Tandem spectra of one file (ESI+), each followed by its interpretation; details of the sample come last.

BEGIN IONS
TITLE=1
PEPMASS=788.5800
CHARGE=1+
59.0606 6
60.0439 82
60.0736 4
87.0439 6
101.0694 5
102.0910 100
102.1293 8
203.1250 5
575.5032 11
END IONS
Small ions: 87.0439 C4H7O2+, 60.0439 C2H6NO+, 59.0606 C2H7N2+. It comes off at 9.6 min.

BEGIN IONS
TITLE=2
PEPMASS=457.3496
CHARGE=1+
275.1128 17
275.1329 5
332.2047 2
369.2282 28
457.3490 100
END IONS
Composition C24H50NaO6+; not identified further. A better scan would help confirm this. It comes off at 9.6 min.

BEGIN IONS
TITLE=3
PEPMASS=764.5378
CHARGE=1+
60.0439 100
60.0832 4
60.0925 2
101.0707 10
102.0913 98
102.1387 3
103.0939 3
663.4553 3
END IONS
Small ions: 102.0913 C5H12NO+, 101.0707 C4H9N2O+, 60.0439 C2H6NO+. It comes off at 8.8 min.

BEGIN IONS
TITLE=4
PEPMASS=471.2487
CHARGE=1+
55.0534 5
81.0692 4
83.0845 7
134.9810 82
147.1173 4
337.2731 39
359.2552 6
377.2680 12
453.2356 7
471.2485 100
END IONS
[M+Na]+ of C22H41O7P; a weak lead is CCCCCC=CCC=CCCCCCCCC(=O)OCC(O)COP(=O)(O)OC or something close to it. Likely class: Glycerophospholipids. (p = 0.52). It comes off at 9.8 min.
Peaks: 55.0534 = C4H7+; 81.0692 = C6H9+; 83.0845 = C6H11+; 134.9810 = CH5NaO4P+; 147.1173 = C11H15+; 337.2731 = C21H37O3+; 359.2552 = C21H36NaO3+; 453.2356 = C22H39NaO6P+ (loss of H2O); 471.2485 = C22H41NaO7P+ (precursor)
Structure candidates for C22H41O7P [M+Na]+, most likely first: CCCCCC=CCC=CCCCCCCCC(=O)OCC(O)COP(=O)(O)OC: 24%; CCCCCC=CCC=CCCCCCCCC(=O)OC(CO)COP(=O)(O)OC (in silico): 6%; none of these: 70%

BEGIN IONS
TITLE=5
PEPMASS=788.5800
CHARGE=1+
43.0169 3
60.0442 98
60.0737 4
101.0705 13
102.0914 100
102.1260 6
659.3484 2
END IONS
Small ions: 102.0914 C5H12NO+, 101.0705 C4H9N2O+, 60.0442 C2H6NO+. It comes off at 9.6 min.

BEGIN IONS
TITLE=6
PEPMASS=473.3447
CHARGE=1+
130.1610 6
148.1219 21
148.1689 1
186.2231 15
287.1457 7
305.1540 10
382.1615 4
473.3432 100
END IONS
Ion formula probably C24H50NaO7+. A better scan would help confirm this. It comes off at 9.4 min.

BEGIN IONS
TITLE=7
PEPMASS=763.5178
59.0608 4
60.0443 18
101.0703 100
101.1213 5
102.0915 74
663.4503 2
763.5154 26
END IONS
Small ions: 102.0915 C5H12NO+, 101.0703 C4H9N2O+, 60.0443 C2H6NO+. It comes off at 8.8 min.

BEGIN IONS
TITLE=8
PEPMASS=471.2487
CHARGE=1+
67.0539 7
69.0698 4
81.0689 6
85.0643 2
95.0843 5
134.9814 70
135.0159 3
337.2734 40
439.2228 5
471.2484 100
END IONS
[M+Na]+ of C22H41O7P; a weak lead is CCCCCC=CCC=CCCCCCCCC(=O)OCC(O)COP(=O)(O)OC or something close to it. Likely class: Glycerophospholipids. (p = 0.53). It comes off at 9.8 min.
Peaks: 67.0539 = C5H7+; 69.0698 = C5H9+; 81.0689 = C6H9+; 134.9814 = CH5NaO4P+; 337.2734 = C21H37O3+; 439.2228 = C21H37NaO6P+ (loss of CH4O); 471.2484 = C22H41NaO7P+ (precursor)
Structure candidates for C22H41O7P [M+Na]+, most likely first: CCCCCC=CCC=CCCCCCCCC(=O)OCC(O)COP(=O)(O)OC: 33%; CCCCCC=CCC=CCCCCCCCC(=O)OC(CO)COP(=O)(O)OC (in silico): 6%; none of these: 61%

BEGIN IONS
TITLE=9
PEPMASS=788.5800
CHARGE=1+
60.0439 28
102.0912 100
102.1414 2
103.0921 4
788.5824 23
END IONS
Small ions: 102.0912 C5H12NO+, 60.0439 C2H6NO+. It comes off at 9.2 min.

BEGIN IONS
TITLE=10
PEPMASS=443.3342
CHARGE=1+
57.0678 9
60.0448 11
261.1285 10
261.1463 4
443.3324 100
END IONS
Ion formula probably C23H48NaO6+. A better scan would help confirm this. It comes off at 9.3 min.

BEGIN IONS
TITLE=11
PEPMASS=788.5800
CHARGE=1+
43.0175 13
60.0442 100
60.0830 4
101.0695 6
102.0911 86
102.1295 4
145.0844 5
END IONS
Small ions: 60.0442 C2H6NO+, 43.0175 C2H3O+. It comes off at 9.5 min.

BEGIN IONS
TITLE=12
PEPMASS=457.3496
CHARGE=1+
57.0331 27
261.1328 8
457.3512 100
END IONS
Ion C24H50NaO6+, likely [M+Na]+ of C24H50O6; structure open. Likely class: Organooxygen compounds. A better scan would help confirm this. (p = 0.88). It comes off at 9.4 min.
Peaks: 57.0331 = C3H5O+; 457.3512 = C24H50NaO6+ (precursor)
Structure candidates for C24H50O6 [M+Na]+, most likely first: CCCCCCCCCCCCCCOCCOCCOCCOCCOCCO: 28%; none of these: 72%

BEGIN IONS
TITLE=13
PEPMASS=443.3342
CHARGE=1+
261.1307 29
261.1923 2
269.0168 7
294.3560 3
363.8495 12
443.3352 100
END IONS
Ion formula probably C23H48NaO6+. A better scan would help confirm this. (p = 0.87). It comes off at 8.9 min.
Peaks: 261.1307 = C10H22NaO6+; 443.3352 = C23H48NaO6+ (precursor)
Structure candidates for C23H48O6 [M+Na]+, most likely first: 2-[2-[2-[2-(2-tridecoxyethoxy)ethoxy]ethoxy]ethoxy]ethanol, CCCCCCCCCCCCCOCCOCCOCCOCCOCCO: 22%; CC(C)CCCCCCCCCCOCCOCCOCCOCCOCCO: 4%; none of these: 74%

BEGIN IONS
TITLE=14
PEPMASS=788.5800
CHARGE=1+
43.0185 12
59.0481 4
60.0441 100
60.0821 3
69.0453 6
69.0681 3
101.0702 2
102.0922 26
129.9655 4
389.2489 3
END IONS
Small ions: 69.0453 C3H5N2+, 60.0441 C2H6NO+, 43.0185 C2H3O+. It comes off at 9.5 min.

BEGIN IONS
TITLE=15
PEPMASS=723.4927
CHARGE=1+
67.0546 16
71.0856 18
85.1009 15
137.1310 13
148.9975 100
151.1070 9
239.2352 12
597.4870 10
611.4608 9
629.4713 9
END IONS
[M+Na]+ of C39H73O8P; a weak lead is 1-palmitoyl-2-linoleoyl-glycero-3-phosphoethanol, CCCCCC=CCC=CCCCCCCCC(=O)OC(COC(=O)CCCCCCCCCCCCCCC)COP(=O)(O)OCC or something close to it. (p = 0.58). It comes off at 9.0 min.
Peaks: 67.0546 = C5H7+; 71.0856 = C5H11+; 85.1009 = C6H13+; 148.9975 = C2H7NaO4P+; 239.2352 = C16H31O+
Structure candidates for C39H73O8P [M+Na]+, most likely first: CCCCC=CCC=CCCCCCCCC(=O)OC(COC(=O)CCCCCCCCCCCCCCCC)COP(=O)(O)OCC: 5%; CCCC=CCC=CCCCCCCCC(=O)OC(COC(=O)CCCCCCCCCCCCCCCCC)COP(=O)(O)OCC: 4%; CCCCCCC=CCC=CCCCCCCCC(=O)OC(COC(=O)CCCCCCCCCCCCCC)COP(=O)(O)OCC: 4%; CCCCCCC=CCC=CCCCCCCCCCC(=O)OC(COC(=O)CCCCCCCCCCCC)COP(=O)(O)OCC: 4%; 1-palmitoyl-2-linoleoyl-glycero-3-phosphoethanol, CCCCCC=CCC=CCCCCCCCC(=O)OC(COC(=O)CCCCCCCCCCCCCCC)COP(=O)(O)OCC: 4%; none of these: 79%

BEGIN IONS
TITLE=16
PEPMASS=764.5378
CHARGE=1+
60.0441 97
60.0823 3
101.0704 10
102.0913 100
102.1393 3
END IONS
Small ions: 102.0913 C5H12NO+, 101.0704 C4H9N2O+, 60.0441 C2H6NO+. It comes off at 8.8 min.

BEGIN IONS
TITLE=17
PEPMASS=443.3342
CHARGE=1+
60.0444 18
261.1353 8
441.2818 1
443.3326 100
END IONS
Ion formula probably C23H48NaO6+. A better scan would help confirm this. It comes off at 9.4 min.

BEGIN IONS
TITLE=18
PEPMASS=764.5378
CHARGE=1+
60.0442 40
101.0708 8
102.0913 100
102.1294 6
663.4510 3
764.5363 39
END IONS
Small ions: 102.0913 C5H12NO+, 101.0708 C4H9N2O+, 60.0442 C2H6NO+. It comes off at 8.8 min.

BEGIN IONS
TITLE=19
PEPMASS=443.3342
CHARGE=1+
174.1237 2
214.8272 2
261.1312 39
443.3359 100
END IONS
Ion formula probably C23H48NaO6+. (p = 0.62). It comes off at 9.4 min.
Peaks: 261.1312 = C10H22NaO6+; 443.3359 = C23H48NaO6+ (precursor)
Structure candidates for C23H48O6 [M+Na]+, most likely first: 2-[2-[2-[2-(2-tridecoxyethoxy)ethoxy]ethoxy]ethoxy]ethanol, CCCCCCCCCCCCCOCCOCCOCCOCCOCCO: 28%; CC(C)CCCCCCCCCCOCCOCCOCCOCCOCCO: 4%; none of these: 68%

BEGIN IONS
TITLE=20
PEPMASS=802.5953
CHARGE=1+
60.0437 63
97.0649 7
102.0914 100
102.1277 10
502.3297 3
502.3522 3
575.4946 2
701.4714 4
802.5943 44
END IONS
Small ions: 102.1277 C6H16N+, 102.0914 C5H12NO+, 97.0649 C6H9O+, 60.0437 C2H6NO+. It comes off at 9.0 min.

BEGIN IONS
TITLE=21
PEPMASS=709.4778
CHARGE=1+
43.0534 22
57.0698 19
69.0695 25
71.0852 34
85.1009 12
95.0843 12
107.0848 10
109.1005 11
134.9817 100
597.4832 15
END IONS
Ion C38H71NaO8P+, likely [M+Na]+ of C38H71O8P; structure open. Likely class: Glycerophospholipids. (p = 0.90). It comes off at 8.9 min.
Peaks: 43.0534 = C3H7+; 57.0698 = C4H9+; 69.0695 = C5H9+; 71.0852 = C5H11+; 85.1009 = C6H13+; 107.0848 = C8H11+; 109.1005 = C8H13+; 134.9817 = CH5NaO4P+
Structure candidates for C38H71O8P [M+Na]+, most likely first: CCCCCC=CCC=CCCCCCCCC(=O)OC(COC(=O)CCCCCCCCCCCCCCC)COP(=O)(O)OC: 30%; CCCCCCC=CCC=CCCCCCCCC(=O)OC(COC(=O)CCCCCCCCCCCCCC)COP(=O)(O)OC: 8%; CCCCC=CCC=CCCCCCCCC(=O)OC(COC(=O)CCCCCCCCCCCCCCCC)COP(=O)(O)OC: 4%; CCCCCC=CCC=CCCCCCCCCCC(=O)OC(COC(=O)CCCCCCCCCCCCC)COP(=O)(O)OC: 4%; CCCCCC=CCC=CCCCCCCCC(=O)OCC(COP(=O)(O)OC)OC(=O)CCCCCCCCCCCCCCC (in silico): 3%; none of these: 51%

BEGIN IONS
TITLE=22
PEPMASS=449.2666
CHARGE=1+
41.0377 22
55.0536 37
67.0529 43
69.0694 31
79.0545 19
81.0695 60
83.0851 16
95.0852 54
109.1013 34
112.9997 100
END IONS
[M+H]+ of C22H41O7P; a weak lead is CCCCCC=CCC=CCCCCCCCC(=O)OCC(O)COP(=O)(O)OC or something close to it. Likely class: Glycerophospholipids. (p = 0.52). It comes off at 9.8 min.
Peaks: 41.0377 = C3H5+; 55.0536 = C4H7+; 69.0694 = C5H9+; 79.0545 = C6H7+; 81.0695 = C6H9+; 83.0851 = C6H11+; 95.0852 = C7H11+; 109.1013 = C8H13+; 112.9997 = CH6O4P+
Structure candidates for C22H41O7P [M+H]+, most likely first: CCCCCC=CCC=CCCCCCCCC(=O)OCC(O)COP(=O)(O)OC: 30%; none of these: 70%

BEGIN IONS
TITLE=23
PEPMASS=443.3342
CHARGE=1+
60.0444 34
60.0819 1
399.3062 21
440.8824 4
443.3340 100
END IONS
Ion formula probably C23H48NaO6+. A better scan would help confirm this. It comes off at 9.7 min.

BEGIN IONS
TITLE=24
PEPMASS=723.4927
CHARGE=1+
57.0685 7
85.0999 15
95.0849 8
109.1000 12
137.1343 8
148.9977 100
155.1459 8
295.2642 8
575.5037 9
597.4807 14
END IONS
[M+Na]+ of C39H73O8P; a weak lead is 1-palmitoyl-2-linoleoyl-glycero-3-phosphoethanol, CCCCCC=CCC=CCCCCCCCC(=O)OC(COC(=O)CCCCCCCCCCCCCCC)COP(=O)(O)OCC or something close to it. (p = 0.58). It comes off at 9.0 min.
Peaks: 95.0849 = C7H11+; 109.1000 = C8H13+; 148.9977 = C2H7NaO4P+; 575.5037 = C37H67O4+
Structure candidates for C39H73O8P [M+Na]+, most likely first: CCCCC=CCC=CCCCCCCCC(=O)OC(COC(=O)CCCCCCCCCCCCCCCC)COP(=O)(O)OCC: 5%; CCCCCCC=CCC=CCCCCCCCC(=O)OC(COC(=O)CCCCCCCCCCCCCC)COP(=O)(O)OCC: 4%; CCCC=CCC=CCCCCCCCC(=O)OC(COC(=O)CCCCCCCCCCCCCCCCC)COP(=O)(O)OCC: 4%; 1-palmitoyl-2-linoleoyl-glycero-3-phosphoethanol, CCCCCC=CCC=CCCCCCCCC(=O)OC(COC(=O)CCCCCCCCCCCCCCC)COP(=O)(O)OCC: 4%; CCCCCC=CCC=CCCCCCCCC(=O)OCC(COP(=O)(O)OCC)OC(=O)CCCCCCCCCCCCCCC: 3%; none of these: 80%

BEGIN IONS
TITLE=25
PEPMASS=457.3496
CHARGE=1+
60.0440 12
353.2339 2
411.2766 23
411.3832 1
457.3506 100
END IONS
Ion formula probably C24H50NaO6+. A better scan would help confirm this. It comes off at 9.2 min.

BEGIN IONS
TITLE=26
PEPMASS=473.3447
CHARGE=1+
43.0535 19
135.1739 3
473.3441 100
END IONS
[M+Na]+ of C24H50O7; a weak lead is Hexaethylene glycol monododecyl ether, CCCCCCCCCCCCOCCOCCOCCOCCOCCOCCO or something close to it. Likely class: Organooxygen compounds. A better scan would help confirm this. (p = 0.63). It comes off at 9.1 min.
Peaks: 43.0535 = C3H7+; 473.3441 = C24H50NaO7+ (precursor)
Structure candidates for C24H50O7 [M+Na]+, most likely first: Hexaethylene glycol monododecyl ether, CCCCCCCCCCCCOCCOCCOCCOCCOCCOCCO: 63%; none of these: 37%

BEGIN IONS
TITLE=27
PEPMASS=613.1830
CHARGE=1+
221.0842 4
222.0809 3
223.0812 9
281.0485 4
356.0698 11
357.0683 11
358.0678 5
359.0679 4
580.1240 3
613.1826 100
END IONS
Likely siloxane background ion. A better scan would help confirm this. (p = 0.93). It comes off at 8.8 min.

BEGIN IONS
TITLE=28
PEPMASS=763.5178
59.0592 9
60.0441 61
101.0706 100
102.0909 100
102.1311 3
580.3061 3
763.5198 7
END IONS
Small ions: 101.0706 C4H9N2O+, 60.0441 C2H6NO+. It comes off at 8.8 min.

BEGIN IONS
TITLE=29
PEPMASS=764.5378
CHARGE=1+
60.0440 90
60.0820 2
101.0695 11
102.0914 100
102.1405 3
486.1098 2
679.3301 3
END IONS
Small ions: 102.0914 C5H12NO+, 60.0440 C2H6NO+. It comes off at 8.9 min.

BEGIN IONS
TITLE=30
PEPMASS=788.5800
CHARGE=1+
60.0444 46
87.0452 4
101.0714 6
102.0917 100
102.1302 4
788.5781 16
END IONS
Small ions: 102.0917 C5H12NO+, 101.0714 C4H9N2O+, 60.0444 C2H6NO+. It comes off at 9.5 min.

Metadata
Sample origin: Thapsia garganica
Preparation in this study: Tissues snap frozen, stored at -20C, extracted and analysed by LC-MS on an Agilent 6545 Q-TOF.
Dataset: Thapsia Chemical Defense
Accession: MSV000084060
